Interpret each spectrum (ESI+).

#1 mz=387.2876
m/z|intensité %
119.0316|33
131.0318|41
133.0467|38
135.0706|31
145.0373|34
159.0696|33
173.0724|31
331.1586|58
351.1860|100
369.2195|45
Ion formula C25H39O3+; adduct and structure open. A better scan would help confirm this. Much of the strong signal is not assigned to this ion. Observed at 16.2 min.

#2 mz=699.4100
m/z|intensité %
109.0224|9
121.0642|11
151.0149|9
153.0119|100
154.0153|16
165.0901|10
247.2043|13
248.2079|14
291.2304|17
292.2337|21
Small ions: 121.0642 C8H9O+. Observed at 16.9 min.

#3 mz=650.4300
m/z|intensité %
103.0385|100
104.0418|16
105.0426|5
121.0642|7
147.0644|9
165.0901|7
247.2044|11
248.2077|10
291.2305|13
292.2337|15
Small ions: 121.0642 C8H9O+, 103.0385 C4H7O3+. Observed at 16.1 min.

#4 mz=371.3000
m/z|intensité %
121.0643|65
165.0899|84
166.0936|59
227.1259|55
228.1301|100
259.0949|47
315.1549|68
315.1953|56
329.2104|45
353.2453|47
Small ions: 121.0643 C8H9O+. Observed at 16.7 min.

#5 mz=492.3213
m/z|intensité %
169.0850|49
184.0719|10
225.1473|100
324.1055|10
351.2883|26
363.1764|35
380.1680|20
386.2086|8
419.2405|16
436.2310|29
Best ion formula, uncertain: C28H47NO4P+. A better scan would help confirm this. Observed at 17.5 min.

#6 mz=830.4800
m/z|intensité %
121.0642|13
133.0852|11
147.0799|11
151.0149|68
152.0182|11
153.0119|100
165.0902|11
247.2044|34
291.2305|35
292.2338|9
Small ions: 133.0852 C6H13O3+, 121.0642 C8H9O+. Observed at 16.0 min.

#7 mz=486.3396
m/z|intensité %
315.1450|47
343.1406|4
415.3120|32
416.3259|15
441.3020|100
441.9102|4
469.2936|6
Best ion formula, uncertain: C26H48NO7+. A better scan would help confirm this. Much of the strong signal is not assigned to this ion. Observed at 16.8 min.

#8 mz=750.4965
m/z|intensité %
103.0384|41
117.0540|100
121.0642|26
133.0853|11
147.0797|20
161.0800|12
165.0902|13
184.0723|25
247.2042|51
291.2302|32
Likely CCCCCCCCCc1ccc(OCCOCCOCCOCCOCCOCCOCCOCCOCCOCCOCC(=O)OC)cc1 (C38H68O13, [M+NH4]+). Likely class: Phenol ethers. Observed at 16.3 min.
Structure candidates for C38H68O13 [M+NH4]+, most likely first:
CCCCCCCCCc1ccc(OCCOCCOCCOCCOCCOCCOCCOCCOCCOCCOCC(=O)OC)cc1: 72%
CCCCCCCCCc1ccc(OCCOCCOCCOCCOCCOCCOCCOCCOCCOCCOCCC(=O)O)cc1: 5%
none of these: 23%

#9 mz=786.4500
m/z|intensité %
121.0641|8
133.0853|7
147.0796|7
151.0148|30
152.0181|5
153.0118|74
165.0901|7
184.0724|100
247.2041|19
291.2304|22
Small ions: 133.0853 C6H13O3+, 121.0641 C8H9O+. Observed at 16.2 min.

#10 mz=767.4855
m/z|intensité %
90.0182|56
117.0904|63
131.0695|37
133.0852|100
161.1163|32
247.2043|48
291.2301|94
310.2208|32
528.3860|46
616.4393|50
Small ions: 161.1163 C8H17O3+, 133.0852 C6H13O3+, 131.0695 C6H11O3+, 117.0904 C6H13O2+. Often a marker: 133.0852 (polyethylene glycol unit); isomers are possible. Observed at 16.2 min.

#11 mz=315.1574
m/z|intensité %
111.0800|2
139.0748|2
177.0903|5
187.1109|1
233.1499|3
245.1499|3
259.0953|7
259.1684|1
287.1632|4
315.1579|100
Best ion formula, uncertain: C19H23O4+. A better scan would help confirm this. Observed at 17.6 min.

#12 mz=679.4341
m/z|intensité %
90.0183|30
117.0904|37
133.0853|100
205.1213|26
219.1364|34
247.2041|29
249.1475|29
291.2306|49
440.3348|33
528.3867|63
Formula candidates: C33H63N2O12+, score 0.18. Small ions: 133.0853 C6H13O3+, 117.0904 C6H13O2+. Often a marker: 133.0853 (polyethylene glycol unit); isomers are possible. Observed at 16.7 min.

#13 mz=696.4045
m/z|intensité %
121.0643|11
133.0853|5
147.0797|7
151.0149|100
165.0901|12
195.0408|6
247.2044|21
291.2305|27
Formula candidates: C33H63NO12P+, score 0.54; C38H59NNaO9+, score 0.27. Small ions: 121.0643 C8H9O+. Observed at 16.7 min.

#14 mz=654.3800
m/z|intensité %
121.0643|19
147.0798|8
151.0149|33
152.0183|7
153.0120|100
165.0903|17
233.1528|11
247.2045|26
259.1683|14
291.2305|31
Small ions: 121.0643 C8H9O+. Observed at 17.1 min.

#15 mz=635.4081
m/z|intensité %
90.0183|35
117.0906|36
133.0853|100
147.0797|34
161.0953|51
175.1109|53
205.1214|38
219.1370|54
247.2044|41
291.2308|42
Formula candidates: C31H59N2O11+, score 0.37. Small ions: 133.0853 C6H13O3+, 117.0906 C6H13O2+. Often a marker: 133.0853 (polyethylene glycol unit); isomers are possible. Observed at 17.1 min.

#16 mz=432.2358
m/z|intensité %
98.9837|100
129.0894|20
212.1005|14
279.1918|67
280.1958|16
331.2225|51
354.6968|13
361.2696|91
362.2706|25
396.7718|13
Best ion formula, uncertain: C24H34NO6+. A better scan would help confirm this. Observed at 16.8 min.

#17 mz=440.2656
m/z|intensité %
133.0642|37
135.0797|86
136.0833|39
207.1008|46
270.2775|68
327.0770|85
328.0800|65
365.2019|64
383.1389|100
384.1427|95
Small ions: 135.0797 C9H11O+. Observed at 17.4 min.

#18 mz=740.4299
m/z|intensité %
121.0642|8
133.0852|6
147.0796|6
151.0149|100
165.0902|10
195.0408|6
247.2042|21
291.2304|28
Formula candidates: C35H67NO13P+, score 0.27. Small ions: 133.0852 C6H13O3+, 121.0642 C8H9O+. Observed at 16.4 min.

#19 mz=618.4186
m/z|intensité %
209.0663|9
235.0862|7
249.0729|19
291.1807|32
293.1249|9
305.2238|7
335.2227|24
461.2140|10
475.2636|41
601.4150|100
Best ion formula, uncertain: C32H60NO10+. A better scan would help confirm this. Observed at 17.2 min.

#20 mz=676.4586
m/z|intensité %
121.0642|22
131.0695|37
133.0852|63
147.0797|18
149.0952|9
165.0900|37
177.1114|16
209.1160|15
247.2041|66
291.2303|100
Tentatively CCCCCCCCCc1ccc(OCCOCCOCCOCCOCCOCCOCCOCCOCCOCC=O)cc1 or a related isomer (C35H62O11, [M+NH4]+). Likely class: Phenol ethers. Observed at 15.8 min.
Structure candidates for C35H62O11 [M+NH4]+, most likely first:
CCCCCCCCCc1ccc(OCCOCCOCCOCCOCCOCCOCCOCCOCCC(=O)OC)cc1: 30%
CCCCCCCCCc1ccc(OCCOCCOCCOCCOCCOCCOCCOCCOCCOC(C)=O)cc1: 16%
CCCCCCCCCc1ccc(OCCOCCOCCOCCOCCOCCOCCOCCOCCOCC=O)cc1: 5%
none of these: 49%

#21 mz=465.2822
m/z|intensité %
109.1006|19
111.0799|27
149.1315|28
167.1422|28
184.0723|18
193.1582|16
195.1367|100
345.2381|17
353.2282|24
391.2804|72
Small ions: 167.1422 C11H19O+, 149.1315 C11H17+, 111.0799 C7H11O+, 109.1006 C8H13+. Observed at 17.2 min.

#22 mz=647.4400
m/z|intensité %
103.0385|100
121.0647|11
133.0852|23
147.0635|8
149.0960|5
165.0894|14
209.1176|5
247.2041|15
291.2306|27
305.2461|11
Small ions: 149.0960 C10H13O+, 133.0852 C6H13O3+, 121.0647 C8H9O+, 103.0385 C4H7O3+. Often a marker: 133.0852 (polyethylene glycol unit); isomers are possible. Observed at 16.3 min.

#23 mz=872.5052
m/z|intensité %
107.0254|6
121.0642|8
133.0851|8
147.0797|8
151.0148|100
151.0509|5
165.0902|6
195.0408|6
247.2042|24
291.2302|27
Small ions: 133.0851 C6H13O3+, 121.0642 C8H9O+. Observed at 15.8 min.

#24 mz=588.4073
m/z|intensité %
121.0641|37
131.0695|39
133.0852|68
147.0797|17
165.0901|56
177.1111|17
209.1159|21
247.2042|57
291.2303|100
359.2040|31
Likely formula C31H54O9 ([M+NH4]+, ion C31H58NO9+). Observed at 16.6 min.
Structure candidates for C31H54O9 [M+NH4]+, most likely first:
CCCCCCCCCc1ccc(OCCOCCOCCOCCOCCOCCOCCC(=O)OC)cc1: 48%
CCCCCCCCCc1ccc(OCCOCCOCCOCCOCCOCCOCCCC(=O)O)cc1: 15%
none of these: 37%

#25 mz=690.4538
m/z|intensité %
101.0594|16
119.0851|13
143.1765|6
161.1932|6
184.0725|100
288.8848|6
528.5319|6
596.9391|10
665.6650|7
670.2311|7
Formula candidates: C39H64NO9+, score 0.10. Small ions: 119.0851 C9H11+, 101.0594 C5H9O2+. Observed at 16.9 min.

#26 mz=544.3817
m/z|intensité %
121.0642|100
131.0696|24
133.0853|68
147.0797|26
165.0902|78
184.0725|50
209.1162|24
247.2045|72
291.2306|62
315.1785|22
Formula candidates: C29H54NO8+, score 0.81. Small ions: 133.0853 C6H13O3+, 131.0696 C6H11O3+, 121.0642 C8H9O+. Often a marker: 133.0853 (polyethylene glycol unit); isomers are possible. Observed at 16.7 min.

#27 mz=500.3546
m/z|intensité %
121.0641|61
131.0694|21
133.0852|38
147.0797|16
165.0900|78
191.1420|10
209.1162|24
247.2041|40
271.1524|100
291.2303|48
Tentatively CCCCCCCCCc1ccc(OCCOCCOCCOCCOCCC(=O)OC)cc1 or a related isomer (C27H46O7, [M+NH4]+). Observed at 17.2 min.
Structure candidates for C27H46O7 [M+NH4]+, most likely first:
CCCCCCCCCc1ccc(OCCOCCOCCOCCOCCC(=O)OC)cc1: 41%
CCCCCCCCCc1ccc(OCCOCCOCCOCCOCCCC(=O)O)cc1: 4%
none of these: 55%

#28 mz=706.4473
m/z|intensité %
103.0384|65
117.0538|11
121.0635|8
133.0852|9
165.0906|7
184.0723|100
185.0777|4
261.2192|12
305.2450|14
Small ions: 165.0906 C10H13O2+, 133.0852 C6H13O3+, 117.0538 C5H9O3+, 103.0384 C4H7O3+. Observed at 17.2 min.

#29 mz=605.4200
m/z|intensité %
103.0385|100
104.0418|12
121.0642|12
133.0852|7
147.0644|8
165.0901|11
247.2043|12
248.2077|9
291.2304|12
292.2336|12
Small ions: 133.0852 C6H13O3+, 121.0642 C8H9O+, 103.0385 C4H7O3+. Observed at 16.3 min.

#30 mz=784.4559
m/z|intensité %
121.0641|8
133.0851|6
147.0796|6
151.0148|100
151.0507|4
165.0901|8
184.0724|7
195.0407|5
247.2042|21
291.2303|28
Small ions: 133.0851 C6H13O3+, 121.0641 C8H9O+. Observed at 16.2 min.

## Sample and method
Species: Homo sapiens
MS platform: LTQ Orbitrap Velos
Preparation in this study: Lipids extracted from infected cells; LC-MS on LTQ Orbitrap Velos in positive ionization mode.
Time: 36 h post-infection
Material: cells
Method: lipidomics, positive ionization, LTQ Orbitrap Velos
Treatment: icSARS-CoV infection
Dose: MOI 5
Strain: 2B4
Dataset: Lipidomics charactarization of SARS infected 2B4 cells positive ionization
Keywords: proteomics
Accession: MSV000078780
